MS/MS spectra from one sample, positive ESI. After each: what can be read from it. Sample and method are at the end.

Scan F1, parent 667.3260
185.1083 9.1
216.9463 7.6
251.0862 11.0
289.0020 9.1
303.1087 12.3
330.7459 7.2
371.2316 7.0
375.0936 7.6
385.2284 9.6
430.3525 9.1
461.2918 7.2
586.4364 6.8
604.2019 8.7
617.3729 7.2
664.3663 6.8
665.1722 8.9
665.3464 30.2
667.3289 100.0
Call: Composition C29H56KO14+; not identified further. Another ion of the same compound would help confirm this. Retention 3.9 min.

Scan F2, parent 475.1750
87.0441 1.7 (C4H7O2+)
89.0589 6.1
151.0852 4.5 (C8H11N2O+)
152.0803 2.1 (C7H10N3O+)
169.0955 13.8 (C8H13N2O2+)
177.1156 2.2 (C6H17N4S+)
243.1561 2.8
251.1241 1.7
284.1238 3.1
299.1157 2.0
300.1198 1.8
312.1571 21.6
313.1608 4.7
335.1631 2.3
344.1465 4.3
351.3023 2.0
472.2173 1.8
475.1760 100.0
Call: [M+H]+ of C21H26N6O5S, probably CCCc1nc(C)c2c(=O)[nH]c(-c3cc(S(=O)(=O)N4CCNC(=O)C4)ccc3OCC)nn12. Retention 3.7 min.
Ranked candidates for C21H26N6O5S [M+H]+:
0.72 CCCc1nc(C)c2c(=O)[nH]c(-c3cc(S(=O)(=O)N4CCNC(=O)C4)ccc3OCC)nn12
0.28 other

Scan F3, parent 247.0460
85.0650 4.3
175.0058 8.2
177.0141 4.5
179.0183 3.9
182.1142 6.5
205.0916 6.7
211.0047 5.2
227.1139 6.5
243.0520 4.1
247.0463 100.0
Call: Composition C13H8N2NaO2+; not identified further. Another ion of the same compound would help confirm this. Retention 3.9 min.

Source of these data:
Species: Homo sapiens
Instrument: maXis
Study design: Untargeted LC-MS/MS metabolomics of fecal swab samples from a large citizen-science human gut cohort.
Material: feces
Clinical group: unhealthy (not otherwise specified)
Extract: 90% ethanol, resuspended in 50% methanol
Data set: AmericanGut3K dataset
Keywords: Fecal
